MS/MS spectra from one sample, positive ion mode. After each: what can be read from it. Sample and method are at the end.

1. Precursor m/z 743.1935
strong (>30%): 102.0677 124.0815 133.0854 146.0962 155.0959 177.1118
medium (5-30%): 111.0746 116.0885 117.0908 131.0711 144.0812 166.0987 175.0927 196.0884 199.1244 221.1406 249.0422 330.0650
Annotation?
By mass alone: 146.0962 C10H12N+, 144.0812 C10H10N+. tR 368 s.

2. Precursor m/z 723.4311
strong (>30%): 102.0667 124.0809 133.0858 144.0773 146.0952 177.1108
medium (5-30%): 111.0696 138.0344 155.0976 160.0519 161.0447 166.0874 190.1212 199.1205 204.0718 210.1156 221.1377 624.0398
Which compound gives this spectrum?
Tentative composition C32H67O17+. This scan alone may not settle the call. tR 379 s.

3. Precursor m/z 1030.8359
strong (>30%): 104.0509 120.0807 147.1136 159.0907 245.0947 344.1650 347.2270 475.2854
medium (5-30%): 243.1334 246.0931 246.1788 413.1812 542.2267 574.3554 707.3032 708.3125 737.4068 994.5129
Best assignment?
By mass alone: 120.0807 C8H10N+. Often a marker: 120.0807 (phenylalanine immonium); isomers are possible. tR 427 s.

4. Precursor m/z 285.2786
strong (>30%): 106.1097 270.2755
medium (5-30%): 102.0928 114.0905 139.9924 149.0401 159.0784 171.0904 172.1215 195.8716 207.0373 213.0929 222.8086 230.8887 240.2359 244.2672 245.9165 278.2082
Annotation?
Tentative composition C18H37O2+. Much of the strong signal is not assigned to this ion. tR 453 s.

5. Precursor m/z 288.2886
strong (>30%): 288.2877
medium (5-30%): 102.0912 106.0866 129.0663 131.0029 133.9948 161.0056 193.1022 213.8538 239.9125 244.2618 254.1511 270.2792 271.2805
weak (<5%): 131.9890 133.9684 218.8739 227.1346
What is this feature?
Ion formula C17H38NO2+; adduct and structure open. tR 454 s.

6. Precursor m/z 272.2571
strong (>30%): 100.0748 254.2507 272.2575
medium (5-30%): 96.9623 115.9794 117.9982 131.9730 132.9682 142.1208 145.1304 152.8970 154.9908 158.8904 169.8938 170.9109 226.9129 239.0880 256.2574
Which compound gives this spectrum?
Ion formula C16H34NO2+; adduct and structure open. Much of the strong signal is not assigned to this ion. tR 454 s.

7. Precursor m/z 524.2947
strong (>30%): 184.0734 [C5H15NO4P+] 339.2874 [C21H39O3+ (loss of C3H8NO6P)]
medium (5-30%): 98.9840 [H4O4P+] 106.8727 126.9814 133.1104 139.0321 155.0099 [C3H8O5P+] 173.0242 185.0746 235.1762 247.2392 265.2532 [C18H33O+] 310.3305 340.2911 352.2854 [C21H38NO3+ (loss of C3H9O6P)] 420.0064 450.2539
Annotation?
Probably LPS 18:1, C24H46NO9P, as [M+H]+. Confidence 0.74. tR 541 s.

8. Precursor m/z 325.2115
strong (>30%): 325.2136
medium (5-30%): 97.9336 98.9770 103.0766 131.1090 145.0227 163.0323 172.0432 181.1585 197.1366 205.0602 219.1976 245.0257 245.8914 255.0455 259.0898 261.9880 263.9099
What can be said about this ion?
Tentative composition C20H30NaO2+. Another ion of the same compound would help confirm this. Much of the strong signal is not assigned to this ion. tR 552 s.

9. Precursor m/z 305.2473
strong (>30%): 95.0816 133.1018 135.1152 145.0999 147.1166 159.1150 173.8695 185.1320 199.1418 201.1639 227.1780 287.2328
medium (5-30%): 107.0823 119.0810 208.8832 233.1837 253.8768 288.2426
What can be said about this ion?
Ion formula C20H33O2+; adduct and structure open. Much of the strong signal is not assigned to this ion. tR 594 s.

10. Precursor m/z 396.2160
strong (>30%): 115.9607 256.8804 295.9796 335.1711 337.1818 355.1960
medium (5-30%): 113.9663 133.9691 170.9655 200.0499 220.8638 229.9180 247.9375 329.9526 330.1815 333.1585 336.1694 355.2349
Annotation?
Tentative composition C24H30NO4+. Much of the strong signal is not assigned to this ion. tR 596 s.

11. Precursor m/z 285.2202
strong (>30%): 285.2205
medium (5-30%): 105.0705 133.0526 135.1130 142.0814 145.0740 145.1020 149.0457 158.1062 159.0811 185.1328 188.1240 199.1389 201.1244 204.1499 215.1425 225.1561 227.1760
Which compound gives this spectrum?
Tentative composition C20H29O+. Much of the strong signal is not assigned to this ion. tR 629 s.

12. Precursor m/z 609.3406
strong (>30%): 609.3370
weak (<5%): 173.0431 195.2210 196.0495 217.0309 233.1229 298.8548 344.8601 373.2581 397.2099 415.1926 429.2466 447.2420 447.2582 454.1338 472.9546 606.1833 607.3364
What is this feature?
Tentative composition C34H50NaO8+. Another ion of the same compound would help confirm this. tR 629 s.

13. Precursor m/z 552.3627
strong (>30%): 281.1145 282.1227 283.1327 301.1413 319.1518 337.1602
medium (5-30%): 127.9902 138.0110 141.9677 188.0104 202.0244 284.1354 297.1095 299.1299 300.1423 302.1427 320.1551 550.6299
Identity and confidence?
Tentative formulas, best first: C29H50N3O7+ 0.13. tR 638 s.

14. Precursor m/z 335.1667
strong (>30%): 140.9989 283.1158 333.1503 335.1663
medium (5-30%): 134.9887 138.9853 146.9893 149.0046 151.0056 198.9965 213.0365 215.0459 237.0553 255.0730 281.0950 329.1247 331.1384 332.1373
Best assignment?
Tentative formulas, best first: C19H27O3S+ 0.10. tR 674 s.

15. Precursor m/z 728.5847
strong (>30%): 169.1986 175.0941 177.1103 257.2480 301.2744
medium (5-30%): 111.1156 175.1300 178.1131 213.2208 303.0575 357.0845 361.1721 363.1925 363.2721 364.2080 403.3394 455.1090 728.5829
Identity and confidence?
By mass alone: 111.1156 C8H15+. tR 725 s.

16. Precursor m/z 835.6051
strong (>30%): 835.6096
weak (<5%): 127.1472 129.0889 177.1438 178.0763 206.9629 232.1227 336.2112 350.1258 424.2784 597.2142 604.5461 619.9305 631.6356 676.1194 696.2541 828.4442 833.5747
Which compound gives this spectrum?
Tentative composition C48H85NO8P+. What was isolated is the M+1 isotope of that ion. tR 734 s.

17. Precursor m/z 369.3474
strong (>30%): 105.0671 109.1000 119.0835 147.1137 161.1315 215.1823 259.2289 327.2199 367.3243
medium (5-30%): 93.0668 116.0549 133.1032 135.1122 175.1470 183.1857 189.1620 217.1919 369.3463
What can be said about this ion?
Ion formula C27H45+; adduct and structure open. This scan alone may not settle the call. Much of the strong signal is not assigned to this ion. tR 816 s.

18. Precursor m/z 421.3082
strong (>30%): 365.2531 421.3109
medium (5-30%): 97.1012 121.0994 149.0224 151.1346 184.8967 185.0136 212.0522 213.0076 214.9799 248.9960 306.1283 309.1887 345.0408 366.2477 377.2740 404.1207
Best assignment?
By mass alone: 97.1012 C7H13+. tR 817 s.

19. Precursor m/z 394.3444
strong (>30%): 394.3446 [C28H44N+ (precursor)]
medium (5-30%): 134.0963 [C9H12N+]
weak (<5%): 106.0624 135.0990 135.9550 149.0195 211.1461 [C16H19+ (loss of C12H25N)] 252.1703 282.2211 322.2503 [C23H32N+ (loss of C5H12)] 323.2577 324.2628 365.0956 368.1175
Identity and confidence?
[M+H]+ of C28H43N; best candidate, uncertain: DODPA, CC(C)(C)CC(C)(C)c1ccc(Nc2ccc(C(C)(C)CC(C)(C)C)cc2)cc1. Likely class: Benzene and substituted derivatives. Confidence 0.57. tR 818 s.
Structure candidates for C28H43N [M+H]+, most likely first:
- DODPA, CC(C)(C)CC(C)(C)c1ccc(Nc2ccc(C(C)(C)CC(C)(C)C)cc2)cc1, p=0.57
- CCCCCC(C)(C)c1ccc(Nc2ccc(C(C)(C)CCCCC)cc2)cc1, p=0.12
- CCC(C)(C)C(C)(C)c1ccc(Nc2ccc(C(C)(C)C(C)(C)CC)cc2)cc1, p=0.04
- other, p=0.27

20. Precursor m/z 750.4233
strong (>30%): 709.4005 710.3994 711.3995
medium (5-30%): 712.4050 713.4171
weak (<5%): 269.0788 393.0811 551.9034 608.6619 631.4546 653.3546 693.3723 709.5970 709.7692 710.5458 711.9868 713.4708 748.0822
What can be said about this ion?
Tentative formulas, best first: C36H64NO15+ 0.11. tR 952 s.

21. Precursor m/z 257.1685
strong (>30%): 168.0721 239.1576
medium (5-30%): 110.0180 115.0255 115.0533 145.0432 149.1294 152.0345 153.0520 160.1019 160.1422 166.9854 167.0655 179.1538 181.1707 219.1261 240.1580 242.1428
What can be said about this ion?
Mass differences fit H2O to 239.1576. Tentative formulas, best first: C13H25N2OS+ 0.57. The first would be C13H24N2OS as [M+H]+. Under C13H25N2OS+: fragments: 239.1576 C13H23N2S+, 181.1707 C11H21N2+, 179.1538 C11H19N2+, 145.0432 C5H9N2OS+, 115.0533 C9H7+. tR 968 s.

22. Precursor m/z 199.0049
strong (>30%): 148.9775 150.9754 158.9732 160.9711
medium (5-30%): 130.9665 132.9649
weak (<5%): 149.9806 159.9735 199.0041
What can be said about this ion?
Reads as inorganic or metal-containing ion. Confidence 0.80. tR 972 s.

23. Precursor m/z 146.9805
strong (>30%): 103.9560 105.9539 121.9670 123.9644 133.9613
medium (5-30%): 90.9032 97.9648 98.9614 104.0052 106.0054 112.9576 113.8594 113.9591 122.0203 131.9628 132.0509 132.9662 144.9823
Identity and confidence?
Reads as inorganic or metal-containing ion. Confidence 0.80. tR 978 s.

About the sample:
Sample origin: Homo sapiens
Mass spectrometer: maXis
This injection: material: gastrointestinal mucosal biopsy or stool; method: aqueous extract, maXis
Dataset: Human dataset
Keywords: Human, Gastrointestinal tract
Accession: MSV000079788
